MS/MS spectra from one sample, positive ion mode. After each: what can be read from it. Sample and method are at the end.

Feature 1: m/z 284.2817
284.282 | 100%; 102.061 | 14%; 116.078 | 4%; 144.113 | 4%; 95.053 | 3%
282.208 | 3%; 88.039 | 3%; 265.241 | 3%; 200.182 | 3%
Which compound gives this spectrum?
No annotation. tR 6.3 min.

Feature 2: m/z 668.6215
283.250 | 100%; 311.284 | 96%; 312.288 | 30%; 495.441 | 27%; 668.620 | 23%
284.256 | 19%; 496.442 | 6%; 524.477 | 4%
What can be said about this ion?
Ion formula probably C41H82NO5+. This scan alone may not settle the call. tR 6.5 min.

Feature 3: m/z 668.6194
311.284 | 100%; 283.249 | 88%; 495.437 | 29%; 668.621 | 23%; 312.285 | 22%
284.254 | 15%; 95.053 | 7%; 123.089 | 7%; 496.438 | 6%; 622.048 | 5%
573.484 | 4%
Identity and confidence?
Ion formula probably C41H82NO5+. This scan alone may not settle the call. tR 6.5 min.

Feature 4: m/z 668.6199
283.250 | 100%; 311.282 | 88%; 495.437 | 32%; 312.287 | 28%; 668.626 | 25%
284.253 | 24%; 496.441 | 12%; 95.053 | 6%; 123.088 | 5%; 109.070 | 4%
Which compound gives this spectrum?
Ion formula probably C41H82NO5+. This scan alone may not settle the call. Estimated probability 0.75. tR 6.6 min.

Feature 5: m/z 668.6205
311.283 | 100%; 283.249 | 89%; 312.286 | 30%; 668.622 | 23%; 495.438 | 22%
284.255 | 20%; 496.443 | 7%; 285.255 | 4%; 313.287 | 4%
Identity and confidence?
Ion formula probably C41H82NO5+. This scan alone may not settle the call. tR 6.6 min.

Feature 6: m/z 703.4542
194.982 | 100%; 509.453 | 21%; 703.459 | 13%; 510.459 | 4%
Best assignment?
Ion formula probably C35H69NaO10P+. tR 6.7 min.

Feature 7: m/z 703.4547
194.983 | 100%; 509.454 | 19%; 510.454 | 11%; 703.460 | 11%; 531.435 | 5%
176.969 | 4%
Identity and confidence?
Ion formula probably C35H69NaO10P+. tR 6.8 min.

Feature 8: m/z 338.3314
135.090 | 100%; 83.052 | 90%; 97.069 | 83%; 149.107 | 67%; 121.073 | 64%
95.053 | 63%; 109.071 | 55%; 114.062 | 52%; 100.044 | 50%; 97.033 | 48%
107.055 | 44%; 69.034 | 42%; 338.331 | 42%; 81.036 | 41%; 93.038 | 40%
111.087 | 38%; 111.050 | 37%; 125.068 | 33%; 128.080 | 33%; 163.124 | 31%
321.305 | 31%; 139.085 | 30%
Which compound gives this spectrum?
Precursor loses NH3 to 321.305. Small ions: 69.034 C4H5O+. tR 6.8 min.

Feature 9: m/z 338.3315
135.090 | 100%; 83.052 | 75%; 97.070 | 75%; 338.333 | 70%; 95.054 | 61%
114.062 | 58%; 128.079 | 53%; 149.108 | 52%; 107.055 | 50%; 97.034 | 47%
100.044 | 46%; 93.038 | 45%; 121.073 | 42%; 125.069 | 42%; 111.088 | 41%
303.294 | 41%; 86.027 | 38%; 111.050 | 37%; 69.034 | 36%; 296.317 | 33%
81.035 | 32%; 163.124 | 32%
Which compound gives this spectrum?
Precursor loses H2O + NH3 to 303.294. Small ions: 69.034 C4H5O+. tR 6.8 min.

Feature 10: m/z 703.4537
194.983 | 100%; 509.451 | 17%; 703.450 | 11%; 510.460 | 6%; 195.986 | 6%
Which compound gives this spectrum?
Ion formula probably C35H69NaO10P+. Another ion of the same compound would help confirm this. tR 6.8 min.

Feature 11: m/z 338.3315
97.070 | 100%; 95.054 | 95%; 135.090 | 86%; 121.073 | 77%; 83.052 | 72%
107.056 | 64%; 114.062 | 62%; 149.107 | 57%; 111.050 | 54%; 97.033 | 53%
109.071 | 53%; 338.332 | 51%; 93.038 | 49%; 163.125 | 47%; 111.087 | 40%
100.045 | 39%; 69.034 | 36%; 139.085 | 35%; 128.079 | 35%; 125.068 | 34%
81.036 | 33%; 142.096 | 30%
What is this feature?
Small ions: 69.034 C4H5O+. tR 6.9 min.

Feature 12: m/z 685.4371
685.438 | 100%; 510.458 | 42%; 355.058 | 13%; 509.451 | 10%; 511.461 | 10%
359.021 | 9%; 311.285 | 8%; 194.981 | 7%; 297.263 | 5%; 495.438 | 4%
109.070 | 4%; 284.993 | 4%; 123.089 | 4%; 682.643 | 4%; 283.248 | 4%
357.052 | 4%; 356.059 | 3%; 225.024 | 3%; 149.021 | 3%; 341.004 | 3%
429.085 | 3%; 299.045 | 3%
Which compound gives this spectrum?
Ion formula probably C42H63NaO4P+. Another ion of the same compound would help confirm this. tR 6.9 min.

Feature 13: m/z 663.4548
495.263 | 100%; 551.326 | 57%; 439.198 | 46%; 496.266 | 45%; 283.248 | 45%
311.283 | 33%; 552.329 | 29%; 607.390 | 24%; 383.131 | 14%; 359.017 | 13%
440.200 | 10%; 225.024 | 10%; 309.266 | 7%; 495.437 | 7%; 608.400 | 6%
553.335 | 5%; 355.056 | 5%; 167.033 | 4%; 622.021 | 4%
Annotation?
Ion formula C42H64O4P+; adduct and structure open. This scan alone may not settle the call. tR 6.9 min.

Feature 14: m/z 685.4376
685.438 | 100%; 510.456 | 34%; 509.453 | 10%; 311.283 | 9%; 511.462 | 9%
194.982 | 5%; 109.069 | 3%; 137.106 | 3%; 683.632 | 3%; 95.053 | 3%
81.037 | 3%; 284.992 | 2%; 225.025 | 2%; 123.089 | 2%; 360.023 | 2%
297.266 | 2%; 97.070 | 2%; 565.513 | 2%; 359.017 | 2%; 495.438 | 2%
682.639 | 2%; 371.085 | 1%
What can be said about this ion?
Ion formula C42H63NaO4P+; adduct and structure open. Another ion of the same compound would help confirm this. tR 7.0 min.

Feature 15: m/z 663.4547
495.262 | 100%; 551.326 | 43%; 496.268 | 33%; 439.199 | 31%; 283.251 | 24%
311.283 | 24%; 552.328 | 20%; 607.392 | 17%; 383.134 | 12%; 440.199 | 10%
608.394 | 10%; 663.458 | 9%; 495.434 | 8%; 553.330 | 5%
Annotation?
Ion formula C42H64O4P+; adduct and structure open. This scan alone may not settle the call. tR 7.0 min.

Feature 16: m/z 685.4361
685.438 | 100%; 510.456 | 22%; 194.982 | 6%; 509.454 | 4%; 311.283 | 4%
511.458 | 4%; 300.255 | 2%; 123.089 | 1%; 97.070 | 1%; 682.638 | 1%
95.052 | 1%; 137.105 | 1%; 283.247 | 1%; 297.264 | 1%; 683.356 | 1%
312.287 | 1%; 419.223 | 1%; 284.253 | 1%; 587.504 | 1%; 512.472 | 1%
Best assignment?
Ion formula probably C37H67O7P2+. This scan alone may not settle the call. Estimated probability 0.86. tR 7.0 min.

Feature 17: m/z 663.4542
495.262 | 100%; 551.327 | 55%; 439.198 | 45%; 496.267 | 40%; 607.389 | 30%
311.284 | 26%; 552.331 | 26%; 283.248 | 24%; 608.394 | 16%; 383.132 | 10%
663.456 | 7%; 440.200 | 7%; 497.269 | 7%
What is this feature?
Ion formula C42H64O4P+; adduct and structure open. This scan alone may not settle the call. tR 7.0 min.

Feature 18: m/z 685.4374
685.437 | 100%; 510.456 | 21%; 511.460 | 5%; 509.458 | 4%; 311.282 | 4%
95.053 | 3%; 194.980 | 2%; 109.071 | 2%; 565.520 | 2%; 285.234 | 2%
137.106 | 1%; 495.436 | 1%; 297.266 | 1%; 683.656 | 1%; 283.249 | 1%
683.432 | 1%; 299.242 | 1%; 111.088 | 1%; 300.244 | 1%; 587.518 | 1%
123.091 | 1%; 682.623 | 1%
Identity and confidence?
Ion formula probably C37H67O7P2+. This scan alone may not settle the call. Estimated probability 0.87. tR 7.0 min.

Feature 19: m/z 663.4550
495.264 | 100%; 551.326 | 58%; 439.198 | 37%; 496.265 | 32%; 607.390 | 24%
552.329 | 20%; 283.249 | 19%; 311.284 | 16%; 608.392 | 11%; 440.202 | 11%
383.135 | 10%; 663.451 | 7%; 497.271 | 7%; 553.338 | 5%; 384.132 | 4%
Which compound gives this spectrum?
Ion formula C42H64O4P+; adduct and structure open. This scan alone may not settle the call. tR 7.1 min.

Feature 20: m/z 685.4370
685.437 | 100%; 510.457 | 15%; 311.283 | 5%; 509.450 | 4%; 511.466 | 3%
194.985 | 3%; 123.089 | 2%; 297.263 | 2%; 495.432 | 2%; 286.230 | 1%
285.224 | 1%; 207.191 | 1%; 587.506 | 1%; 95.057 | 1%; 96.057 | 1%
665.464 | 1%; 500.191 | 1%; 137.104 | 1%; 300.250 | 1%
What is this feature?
Ion formula probably C37H67O7P2+. This scan alone may not settle the call. Estimated probability 0.88. tR 7.1 min.

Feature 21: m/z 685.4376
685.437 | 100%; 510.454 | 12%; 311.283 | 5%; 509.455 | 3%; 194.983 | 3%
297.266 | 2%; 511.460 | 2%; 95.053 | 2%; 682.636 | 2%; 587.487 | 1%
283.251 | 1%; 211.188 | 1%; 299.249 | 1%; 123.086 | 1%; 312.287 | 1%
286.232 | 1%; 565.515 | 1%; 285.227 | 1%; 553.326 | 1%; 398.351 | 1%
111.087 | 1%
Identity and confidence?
Ion formula probably C37H67O7P2+. This scan alone may not settle the call. tR 7.1 min.

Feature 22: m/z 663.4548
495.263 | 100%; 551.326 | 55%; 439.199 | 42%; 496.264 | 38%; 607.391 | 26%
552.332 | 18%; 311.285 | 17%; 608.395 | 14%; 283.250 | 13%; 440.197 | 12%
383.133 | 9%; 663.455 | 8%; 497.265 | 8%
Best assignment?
Ion formula C42H64O4P+; adduct and structure open. This scan alone may not settle the call. tR 7.1 min.

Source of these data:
Species: Staphylococcus sp.
Acquired on: impact HD
This injection: setting: human skin isolate; medium: TSB; material: culture extract of skin isolate; extract: SPE HLB, 100% MeOH elution
Data set: Human Skin Microbiome Isolates
MassIVE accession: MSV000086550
